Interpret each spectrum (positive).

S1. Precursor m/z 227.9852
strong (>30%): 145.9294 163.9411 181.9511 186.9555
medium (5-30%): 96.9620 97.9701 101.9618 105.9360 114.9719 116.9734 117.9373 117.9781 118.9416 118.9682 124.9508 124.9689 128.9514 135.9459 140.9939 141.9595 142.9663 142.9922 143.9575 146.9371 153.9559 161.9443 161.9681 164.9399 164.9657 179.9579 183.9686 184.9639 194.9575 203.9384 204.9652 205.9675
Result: Likely inorganic or metal-containing ion. Confidence 0.80. Eluted at 46 s.

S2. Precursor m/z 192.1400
strong (>30%): 105.0335 [C7H5O+ (C5H13N lost)] 119.0495 [C8H7O+ (C4H11N lost)] 192.1391 [C12H18NO+ (precursor)]
medium (5-30%): 91.0593 105.0641 120.0506 123.0470 126.0332 139.9830 150.0173 152.9659 167.9747 169.0560 177.1010
Result: Tentative composition C12H18NO+. This scan alone may not settle the call. Confidence 0.74. Eluted at 249 s.

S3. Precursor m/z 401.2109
strong (>30%): 201.1128 [C10H17O4+]
medium (5-30%): 101.0592 [C5H9O2+] 111.0432 [C6H7O2+] 129.0558 [C6H9O3+] 165.0922 183.1007 [C10H15O3+] 202.1158 255.1590 [C14H23O4+] 273.1700 [C14H25O5+] 398.4049
Result: Tentative composition C20H33O8+. Likely class: Carboxylic acids and derivatives. Confidence 0.86. Eluted at 312 s.

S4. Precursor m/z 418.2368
strong (>30%): 401.2165 [C20H33O8+ (NH3 lost)]
medium (5-30%): 111.0449 [C6H7O2+] 201.1131 402.2206 403.2181
Result: [M+NH4]+ of C20H32O8; best candidate, uncertain: (AA-BD)2 cylic, O=C1CCCCC(=O)OCCCCOC(=O)CCCCC(=O)OCCCCO1. Confidence 0.56. Eluted at 312 s.
Ranked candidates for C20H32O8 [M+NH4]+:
(AA-BD)2 cylic, O=C1CCCCC(=O)OCCCCOC(=O)CCCCC(=O)OCCCCO1, p=56%
something else, p=44%

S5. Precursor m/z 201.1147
strong (>30%): 101.0594 [C5H9O2+] 111.0438 [C6H7O2+ (C4H10O2 lost)] 129.0548 [C6H9O3+ (C4H8O lost)] 201.1121 [C10H17O4+ (precursor)]
medium (5-30%): 112.0511 130.0558 147.0659 [C6H11O4+ (C4H6 lost)] 155.1060 [C9H15O2+ (CH2O2 lost)] 183.1004 [C10H15O3+ (H2O lost)]
weak (<5%): 102.0678 123.0822 137.0955 [C9H13O+ (CH2O2 + H2O lost)] 158.9644 176.9767
Result: C10H17O4+; most likely C10H16O4 as [M+H]+. No structure assigned. Confidence 0.86. Eluted at 314 s.

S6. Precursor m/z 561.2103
strong (>30%): 561.2045 [C27H38KO10+ (precursor)]
medium (5-30%): 105.0342 [C7H5O+] 123.0115 160.9873 167.0004 170.0188 177.1152 179.0024 187.0582 [C8H11O5+] 203.0171 [C7H7O7+] 215.0263 [C14H8K+] 273.1723 274.1748 275.0841 365.1311 365.2033 [C19H34KO4+] 401.2192 402.2192 485.7226 531.1276 545.3384
weak (<5%): 123.0420 [C7H7O2+] 126.9857 [CH3O7+] 129.0643 151.0148 [C6H8KO2+] 186.0094 239.0524 [C11H11O6+] 251.0603 255.1468 [C16H24K+] 289.0300 301.1397 363.2455 371.1506 [C21H23O6+] 442.1078 519.1682 538.2209
Result: C27H38KO10+; most likely C27H38O10 as [M+K]+. No structure assigned. This ion alone may not settle the call. Confidence 0.78. Eluted at 342 s.

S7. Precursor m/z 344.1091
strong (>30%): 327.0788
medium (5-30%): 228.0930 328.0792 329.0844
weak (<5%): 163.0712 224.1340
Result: Reads as calcium adduct ion (CaC14H24O7+). Confidence 0.60. Eluted at 348 s.

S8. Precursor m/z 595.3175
strong (>30%): 177.0910 [C11H13O2+] 273.1697 [C14H25O5+] 377.1952 [C21H29O6+] 401.2174 [C20H33O8+]
medium (5-30%): 101.0590 [C5H9O2+] 105.0328 [C7H5O+] 111.0438 [C6H7O2+] 129.0524 [C6H9O3+] 178.0947 201.1118 [C10H17O4+] 274.1735 378.1977 402.2206 473.2749 [C24H41O9+] 505.2457 [C27H37O9+ (C4H10O2 lost)] 577.3007 [C31H45O10+ (H2O lost)] 578.3004
weak (<5%): 474.2745
Result: Tentative composition C31H47O11+. Confidence 0.75. Eluted at 363 s.

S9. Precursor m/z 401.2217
strong (>30%): 401.2173 [C20H33O8+ (precursor)]
medium (5-30%): 111.0465 201.1119 [C10H17O4+]
weak (<5%): 101.0599 [C5H9O2+] 121.0656 [C8H9O+] 129.0546 [C6H9O3+] 165.0908 [C10H13O2+] 165.1112 [C7H17O4+] 183.1006 [C10H15O3+] 201.0617 [C5H13O8+] 202.1148 219.1156 [C17H15+] 255.1564 [C14H23O4+] 256.1589 273.1669 [C14H25O5+] 274.1780 296.2880 297.2937
Result: Tentative composition C20H33O8+. Likely class: Carboxylic acids and derivatives. Confidence 0.86. Eluted at 365 s.

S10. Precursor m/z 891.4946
strong (>30%): 111.0444 [C6H7O2+] 129.0547 [C6H9O3+] 201.1123 [C10H17O4+] 273.1712 [C14H25O5+] 401.2169 [C20H33O8+] 473.2733 [C24H41O9+] 601.3186 [C30H49O12+] 801.4251 [C40H65O16+ (C4H10O2 lost)] 873.4788 [C44H73O17+ (H2O lost)] 874.4831
medium (5-30%): 101.0605 [C5H9O2+] 112.0480 176.0890 183.1015 [C10H15O3+] 202.1185 255.1598 [C14H23O4+] 274.1743 275.1713 311.1475 [C16H23O6+] 383.1988 [C27H27O2+] 402.2179 410.8839 474.2768 491.2869 [C24H43O10+] 602.3225 673.3761 [C34H57O13+] 674.3823 675.3828 [C30H59O16+] 802.4237 803.4415 [C40H67O16+ (C4H8O2 lost)] 891.4988 [C44H75O18+ (precursor)]
weak (<5%): 141.0930 143.0647 147.0687 155.1076 [C9H15O2+] 291.1812 [C14H27O6+]
Result: Tentative composition C44H75O18+. Confidence 0.59. Eluted at 369 s.

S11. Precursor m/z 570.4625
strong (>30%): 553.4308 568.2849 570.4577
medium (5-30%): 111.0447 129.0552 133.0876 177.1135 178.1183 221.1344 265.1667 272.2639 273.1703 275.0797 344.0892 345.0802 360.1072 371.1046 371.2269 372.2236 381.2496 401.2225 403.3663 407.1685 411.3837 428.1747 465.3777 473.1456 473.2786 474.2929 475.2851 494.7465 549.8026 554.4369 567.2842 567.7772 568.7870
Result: Tentative composition C29H64NO9+. This scan alone may not settle the call. Eluted at 396 s.

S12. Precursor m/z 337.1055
strong (>30%): 337.1040 [C18H18NaO5+ (precursor)]
medium (5-30%): 123.0401 [C5H8NaO2+] 256.9314
Result: Likely Diethylene glycol dibenzoate, O=C(OCCOCCOC(=O)c1ccccc1)c1ccccc1 (C18H18O5, [M+Na]+). This ion alone may not settle the call. Confidence 0.82. Eluted at 478 s.

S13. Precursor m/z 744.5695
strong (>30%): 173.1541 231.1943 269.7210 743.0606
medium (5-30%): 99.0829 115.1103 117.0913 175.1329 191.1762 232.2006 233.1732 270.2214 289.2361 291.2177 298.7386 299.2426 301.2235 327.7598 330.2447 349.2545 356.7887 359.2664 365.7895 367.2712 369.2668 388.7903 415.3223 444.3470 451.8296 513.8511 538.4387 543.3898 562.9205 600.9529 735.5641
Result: Tentative composition C38H80NO12+. The selected precursor is its M+2 isotope peak. Confidence 0.52. Eluted at 484 s.

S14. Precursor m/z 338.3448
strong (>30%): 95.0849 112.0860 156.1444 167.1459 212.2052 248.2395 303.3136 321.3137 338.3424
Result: Tentative composition C22H44NO+. This scan alone may not settle the call. Eluted at 504 s.

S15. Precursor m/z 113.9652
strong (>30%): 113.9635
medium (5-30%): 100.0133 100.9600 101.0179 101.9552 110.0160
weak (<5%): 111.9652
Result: Likely inorganic or metal-containing ion. This scan alone may not settle the call. Confidence 0.63. Eluted at 597 s.

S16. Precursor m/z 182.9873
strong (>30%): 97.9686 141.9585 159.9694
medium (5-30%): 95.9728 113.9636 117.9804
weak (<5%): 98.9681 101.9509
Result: Likely inorganic or metal-containing ion. Confidence 0.80. Eluted at 598 s.

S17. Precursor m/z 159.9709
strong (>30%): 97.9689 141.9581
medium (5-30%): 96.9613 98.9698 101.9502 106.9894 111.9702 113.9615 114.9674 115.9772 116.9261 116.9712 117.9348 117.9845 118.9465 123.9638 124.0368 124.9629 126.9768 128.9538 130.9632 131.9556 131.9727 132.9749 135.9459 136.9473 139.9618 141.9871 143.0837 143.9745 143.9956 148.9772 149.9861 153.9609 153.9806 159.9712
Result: Likely inorganic or metal-containing ion. This scan alone may not settle the call. Confidence 0.74. Eluted at 598 s.

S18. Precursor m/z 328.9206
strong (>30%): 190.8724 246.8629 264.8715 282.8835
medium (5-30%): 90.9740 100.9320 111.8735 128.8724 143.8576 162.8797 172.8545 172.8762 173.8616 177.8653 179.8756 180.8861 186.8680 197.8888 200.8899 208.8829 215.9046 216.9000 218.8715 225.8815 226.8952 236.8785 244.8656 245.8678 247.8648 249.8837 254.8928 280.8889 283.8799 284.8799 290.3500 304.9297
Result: Likely inorganic or metal-containing ion. This scan alone may not settle the call. Confidence 0.69. Eluted at 601 s.

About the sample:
Source: Homo sapiens
MS platform: maXis
Preparation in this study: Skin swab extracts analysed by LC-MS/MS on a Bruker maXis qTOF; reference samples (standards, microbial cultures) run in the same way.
This injection: material: skin swab
Dataset: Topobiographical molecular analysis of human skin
